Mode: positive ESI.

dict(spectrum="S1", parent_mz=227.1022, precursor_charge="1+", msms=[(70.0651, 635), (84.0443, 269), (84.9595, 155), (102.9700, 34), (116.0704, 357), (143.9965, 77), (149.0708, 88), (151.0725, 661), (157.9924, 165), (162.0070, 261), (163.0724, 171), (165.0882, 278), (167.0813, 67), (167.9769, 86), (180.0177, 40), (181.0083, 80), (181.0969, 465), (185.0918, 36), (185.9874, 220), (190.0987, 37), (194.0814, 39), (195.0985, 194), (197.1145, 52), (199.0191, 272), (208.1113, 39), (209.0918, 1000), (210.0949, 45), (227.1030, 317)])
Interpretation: Likely formula C10H14N2O4 ([M+H]+, ion C10H15N2O4+). Class: Carboxylic acids and derivatives. RT = 0.5 min.
Chance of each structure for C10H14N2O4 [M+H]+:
  PyroGlu-Pro, O=C1CCC(C(=O)N2CCCC2C(=O)O)N1: 0.10
  Cyclo(Pro-Glu), O=C(O)CCC1NC(=O)C2CCCN2C1=O: 0.04
  something else: 0.86
Peaks:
  m/z 227.1030 C10H15N2O4+ (precursor)
  m/z 209.0918 C10H13N2O3+ (H2O lost)
  m/z 181.0969 C9H13N2O2+ (CH2O2 lost)
  m/z 167.0813 C8H11N2O2+ (C2H4O2 lost)
  m/z 149.0708 C8H9N2O+ (C2H6O3 lost)
  m/z 116.0704 C5H10NO2+
  m/z 84.0443 C4H6NO+
  m/z 70.0651 C4H8N+

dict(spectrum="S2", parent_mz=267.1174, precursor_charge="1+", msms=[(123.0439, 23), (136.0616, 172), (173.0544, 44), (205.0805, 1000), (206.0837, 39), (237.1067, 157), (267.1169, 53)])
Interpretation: Likely formula C8H16N6O3 ([M+Na]+, ion C8H16N6NaO3+). RT = 0.5 min.
Chance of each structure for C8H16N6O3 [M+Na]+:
  COCN(COC)c1nc(N)nc(NCO)n1: 0.47
  COCNc1nc(NCO)nc(NCOC)n1: 0.10
  COCNc1nc(N)nc(N(CO)COC)n1: 0.05
  something else: 0.38
Peaks:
  m/z 267.1169 C8H16N6NaO3+ (precursor)
  m/z 237.1067 C7H14N6NaO2+ (CH2O lost)
  m/z 205.0805 C6H10N6NaO+ (C2H6O2 lost)
  m/z 136.0616 C5H6N5+

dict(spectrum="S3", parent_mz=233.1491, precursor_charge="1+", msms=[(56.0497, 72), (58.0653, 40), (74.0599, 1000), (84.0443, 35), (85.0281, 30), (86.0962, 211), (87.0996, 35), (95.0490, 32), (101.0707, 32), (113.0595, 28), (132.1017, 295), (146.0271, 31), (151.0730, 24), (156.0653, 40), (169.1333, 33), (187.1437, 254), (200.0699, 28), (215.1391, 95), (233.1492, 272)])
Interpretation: Likely formula C10H20N2O4 ([M+H]+, ion C10H21N2O4+). Class: Carboxylic acids and derivatives. RT = 0.6 min.
Chance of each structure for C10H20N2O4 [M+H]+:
  Threonylleucine, CC(C)CC(NC(=O)C(N)C(C)O)C(=O)O: 0.30
  Thr-Ile, CCC(C)C(NC(=O)C(N)C(C)O)C(=O)O: 0.10
  something else: 0.60
Peaks:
  m/z 233.1492 C10H21N2O4+ (precursor)
  m/z 215.1391 C10H19N2O3+ (H2O lost)
  m/z 187.1437 C9H19N2O2+ (CH2O2 lost)
  m/z 156.0653 C7H10NO3+ (C3H11NO lost)
  m/z 132.1017 C6H14NO2+
  m/z 86.0962 C5H12N+
  m/z 74.0599 C3H8NO+
  m/z 58.0653 C3H8N+
  m/z 56.0497 C3H6N+

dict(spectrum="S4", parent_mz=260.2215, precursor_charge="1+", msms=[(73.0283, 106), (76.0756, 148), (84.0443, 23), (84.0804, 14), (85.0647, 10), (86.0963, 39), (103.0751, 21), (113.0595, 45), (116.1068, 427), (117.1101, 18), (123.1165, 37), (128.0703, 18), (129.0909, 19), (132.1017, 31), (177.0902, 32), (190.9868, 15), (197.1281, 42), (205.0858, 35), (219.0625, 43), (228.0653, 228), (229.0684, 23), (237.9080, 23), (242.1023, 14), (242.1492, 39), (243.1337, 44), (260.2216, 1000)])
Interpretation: By mass alone: 132.1017 C6H14NO2+, 116.1068 C6H14NO+, 86.0963 C5H12N+, 76.0756 C3H10NO+, 73.0283 C3H5O2+. Formula: undetermined. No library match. RT = 0.6 min

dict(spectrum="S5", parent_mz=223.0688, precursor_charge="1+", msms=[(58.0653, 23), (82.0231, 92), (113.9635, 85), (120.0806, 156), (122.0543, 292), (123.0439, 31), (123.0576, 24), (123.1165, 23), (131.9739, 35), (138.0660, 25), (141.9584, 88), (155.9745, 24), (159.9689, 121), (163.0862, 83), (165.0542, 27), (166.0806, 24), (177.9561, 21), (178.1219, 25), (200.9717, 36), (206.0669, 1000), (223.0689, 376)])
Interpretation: Ion formula C8H12N2NaO4+; adduct and structure open. Another ion of the same compound would help confirm this. RT = 0.6 min

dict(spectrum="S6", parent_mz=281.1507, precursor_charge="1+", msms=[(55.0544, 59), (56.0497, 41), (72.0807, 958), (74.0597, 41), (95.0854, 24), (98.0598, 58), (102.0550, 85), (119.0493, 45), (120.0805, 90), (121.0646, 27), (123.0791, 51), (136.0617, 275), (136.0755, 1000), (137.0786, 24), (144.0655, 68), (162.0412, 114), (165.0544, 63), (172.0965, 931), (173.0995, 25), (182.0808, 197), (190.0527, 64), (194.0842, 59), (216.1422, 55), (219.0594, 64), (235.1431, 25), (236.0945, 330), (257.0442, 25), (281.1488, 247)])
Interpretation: Likely formula C14H20N2O4 ([M+H]+, ion C14H21N2O4+). RT = 0.6 min.
Peaks:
  m/z 281.1488 C14H21N2O4+ (precursor)
  m/z 182.0808 C9H12NO3+ (C5H9NO lost)
  m/z 172.0965 C8H14NO3+
  m/z 165.0544 C9H9O3+
  m/z 162.0412 C8H6N2O2+•
  m/z 144.0655 C6H10NO3+
  m/z 136.0755 C8H10NO+
  m/z 120.0805 C8H10N+
  m/z 119.0493 C8H7O+
  m/z 102.0550 C4H8NO2+
  m/z 98.0598 C5H8NO+
  m/z 74.0597 C3H8NO+
  m/z 72.0807 C4H10N+
  m/z 56.0497 C3H6N+
  m/z 55.0544 C4H7+

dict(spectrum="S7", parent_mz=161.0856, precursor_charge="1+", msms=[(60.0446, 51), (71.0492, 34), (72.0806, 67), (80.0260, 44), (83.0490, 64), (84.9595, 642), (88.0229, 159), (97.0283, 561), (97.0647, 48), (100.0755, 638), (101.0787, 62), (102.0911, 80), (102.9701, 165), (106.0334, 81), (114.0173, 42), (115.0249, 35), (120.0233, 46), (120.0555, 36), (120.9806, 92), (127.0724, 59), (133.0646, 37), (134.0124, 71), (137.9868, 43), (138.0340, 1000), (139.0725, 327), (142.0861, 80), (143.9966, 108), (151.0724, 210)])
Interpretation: By mass alone: 102.0911 C5H12NO+, 100.0755 C5H10NO+, 72.0806 C4H10N+. Formula: undetermined. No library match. RT = 0.6 min

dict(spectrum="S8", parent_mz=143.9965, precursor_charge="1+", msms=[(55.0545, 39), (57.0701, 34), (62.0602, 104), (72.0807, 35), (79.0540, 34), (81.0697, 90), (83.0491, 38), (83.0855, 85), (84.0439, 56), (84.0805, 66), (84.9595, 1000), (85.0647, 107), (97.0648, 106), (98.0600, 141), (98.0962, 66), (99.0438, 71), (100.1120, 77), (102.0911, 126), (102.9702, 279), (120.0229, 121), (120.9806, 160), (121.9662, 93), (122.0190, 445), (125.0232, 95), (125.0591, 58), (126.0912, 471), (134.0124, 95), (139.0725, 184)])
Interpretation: Formula: undetermined. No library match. RT = 0.6 min

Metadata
Species: Alternaria
Mass spectrometer: Q Exactive
Study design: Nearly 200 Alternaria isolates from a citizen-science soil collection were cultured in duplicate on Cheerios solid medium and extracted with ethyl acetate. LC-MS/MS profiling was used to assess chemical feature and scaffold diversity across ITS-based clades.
Material: fungal culture extract
Time: 3 weeks
Method: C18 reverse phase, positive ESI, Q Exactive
Extract: ethyl acetate
Dataset: Chemical and Genetic Fungal Diversity
